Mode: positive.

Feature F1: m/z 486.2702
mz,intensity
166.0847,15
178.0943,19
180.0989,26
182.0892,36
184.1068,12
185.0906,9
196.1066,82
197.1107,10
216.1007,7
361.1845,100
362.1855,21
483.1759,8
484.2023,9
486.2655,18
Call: Unknown. It comes off at 229 s.

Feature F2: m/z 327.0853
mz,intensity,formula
86.0964,7,
91.0523,8,C7H7+
137.0212,46,C7H5O3+ (loss of C11H10O3)
147.0429,15,C9H7O2+ (loss of C9H8O4)
171.0436,12,C11H7O2+ (loss of C7H8O4)
221.0560,21,C15H9O2+ (loss of C3H6O4)
239.0687,27,C15H11O3+ (loss of C3H4O3)
240.0738,7,
249.0546,29,
267.0629,100,C16H11O4+ (loss of C2H4O2)
268.0683,15,
280.0963,7,
281.0840,9,
309.0697,10,
Call: C18H15O6+; most likely C18H14O6 as [M+H]+. No structure assigned. It comes off at 182 s.
Candidates for C18H14O6 [M+H]+, with the chance of each: O=C(O)CCc1oc2cc(O)ccc2c(=O)c1-c1ccc(O)cc1: 0.30; O=C(O)CC1Oc2cc(O)ccc2C2=C1c1ccc(O)cc1OC2: 0.05; O=C(O)CCc1oc2cc(O)ccc2c(=O)c1-c1ccccc1O (in silico): 0.04; something else: 0.61

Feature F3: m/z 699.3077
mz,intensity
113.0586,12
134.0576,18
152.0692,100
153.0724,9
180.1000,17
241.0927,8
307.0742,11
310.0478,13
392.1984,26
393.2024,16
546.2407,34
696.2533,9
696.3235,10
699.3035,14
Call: No annotation. It comes off at 266 s.

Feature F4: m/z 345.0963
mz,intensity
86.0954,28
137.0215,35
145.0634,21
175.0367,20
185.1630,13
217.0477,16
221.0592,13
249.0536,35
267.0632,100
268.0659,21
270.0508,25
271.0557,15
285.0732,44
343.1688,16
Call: Neutral losses: C2H4O2 to 285.0732. Low-mass fragments fit 86.0954 C5H12N+. Possible markers: 86.0954 (leucine or isoleucine immonium). It comes off at 183 s.

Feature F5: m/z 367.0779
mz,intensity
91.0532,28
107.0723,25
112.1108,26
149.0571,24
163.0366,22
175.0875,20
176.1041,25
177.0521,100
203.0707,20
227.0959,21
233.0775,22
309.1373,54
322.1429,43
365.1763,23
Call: Ion formula probably C18H16NaO7+. Another ion of the same compound would help confirm this. It comes off at 182 s.

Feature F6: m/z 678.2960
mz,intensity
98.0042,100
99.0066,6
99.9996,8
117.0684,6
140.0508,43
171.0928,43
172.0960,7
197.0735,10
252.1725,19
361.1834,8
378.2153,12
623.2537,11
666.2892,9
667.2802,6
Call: Low-mass fragments fit 117.0684 C9H9+. It comes off at 402 s.

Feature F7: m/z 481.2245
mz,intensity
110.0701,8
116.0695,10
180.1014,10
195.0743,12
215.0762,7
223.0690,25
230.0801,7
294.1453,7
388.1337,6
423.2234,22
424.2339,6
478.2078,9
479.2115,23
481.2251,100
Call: Low-mass fragments fit 116.0695 C5H10NO2+. It comes off at 172 s.

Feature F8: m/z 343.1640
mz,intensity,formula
96.0428,67,C5H6NO+
97.0449,6,
103.0524,9,C8H7+
117.0684,6,C9H9+
120.0791,56,C8H10N+
128.0471,20,C9H6N+
135.0769,5,
146.0585,100,C9H8NO+ (loss of C10H15NO3)
147.0629,5,
164.0681,11,C9H10NO2+ (loss of C10H13NO2)
166.0846,16,C9H12NO2+ (loss of C10H11NO2)
192.0629,10,C10H10NO3+ (loss of C9H13NO)
323.1195,6,
343.1617,38,C19H23N2O4+ (precursor)
Call: C19H23N2O4+; most likely C19H22N2O4 as [M+H]+. No structure assigned. Likely class: Carboxylic acids and derivatives. It comes off at 214 s.

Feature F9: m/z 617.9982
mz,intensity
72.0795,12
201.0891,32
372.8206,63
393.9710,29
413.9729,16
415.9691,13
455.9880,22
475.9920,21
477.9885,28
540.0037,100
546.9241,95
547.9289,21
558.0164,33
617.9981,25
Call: Likely inorganic or metal-containing ion. It comes off at 351 s.

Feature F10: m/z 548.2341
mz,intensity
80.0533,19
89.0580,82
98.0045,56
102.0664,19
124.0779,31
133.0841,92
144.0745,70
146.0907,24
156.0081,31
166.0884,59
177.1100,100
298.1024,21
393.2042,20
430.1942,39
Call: Low-mass fragments fit 144.0745 C5H10N3O2+, 89.0580 C4H9O2+. Possible markers: 89.0580 (polyethylene glycol unit). It comes off at 295 s.

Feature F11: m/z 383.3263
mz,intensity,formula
72.0787,17,
95.0840,10,C7H11+
98.0034,14,
100.0759,15,C5H10NO+
117.0677,12,C9H9+
127.0467,18,
133.1004,16,C10H13+
140.0504,69,
171.0935,24,
214.1176,12,
348.2883,100,C22H38NO2+ (loss of H2O + NH3)
349.2943,12,
365.3128,45,C22H41N2O2+ (loss of H2O)
366.3222,11,
Call: Ion formula probably C22H43N2O3+. It comes off at 290 s.

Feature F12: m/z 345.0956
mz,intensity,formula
116.0672,5,
123.0421,100,C7H7O2+
139.0364,12,C7H7O3+
163.0375,37,C9H7O3+ (loss of C9H10O4)
165.0512,15,
181.0458,5,
223.0564,8,C11H11O5+ (loss of C7H6O2)
254.0847,6,
255.0628,6,C15H11O4+ (loss of C3H6O3)
256.0585,5,
283.0541,5,
298.1404,4,
343.0974,11,
343.1613,5,
Call: C18H17O7+; most likely C18H16O7 as [M+H]+. No structure assigned. It comes off at 150 s.

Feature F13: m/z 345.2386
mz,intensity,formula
123.0422,14,C7H7O2+
161.0938,13,C11H13O+ (loss of C11H20O2)
187.0721,14,C12H11O2+ (loss of C10H22O)
193.1191,43,C12H17O2+ (loss of C10H16O)
201.0582,9,
207.1371,9,C13H19O2+ (loss of C9H14O)
217.1203,12,C14H17O2+ (loss of C8H16O)
229.1201,18,C15H17O2+ (loss of C7H16O)
231.1354,9,C15H19O2+ (loss of C7H14O)
285.1470,9,
299.1978,42,C20H27O2+ (loss of C2H6O)
300.1999,11,
327.1944,20,
345.2392,100,C22H33O3+ (precursor)
Call: Ion formula probably C22H33O3+. This spectrum alone may not be enough to confirm it. It comes off at 390 s.

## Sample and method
Organism or sample type: Homo sapiens
Mass spectrometer: maXis
Preparation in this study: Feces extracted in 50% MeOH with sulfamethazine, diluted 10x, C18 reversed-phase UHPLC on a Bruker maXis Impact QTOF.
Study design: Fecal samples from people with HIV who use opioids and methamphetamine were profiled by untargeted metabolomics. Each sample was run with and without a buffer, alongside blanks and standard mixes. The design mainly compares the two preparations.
Treatment: no buffer
Method: C18 RP-UHPLC, Bruker maXis Impact
Clinical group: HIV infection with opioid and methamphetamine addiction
Extract: 50% methanol
Material: feces
Title: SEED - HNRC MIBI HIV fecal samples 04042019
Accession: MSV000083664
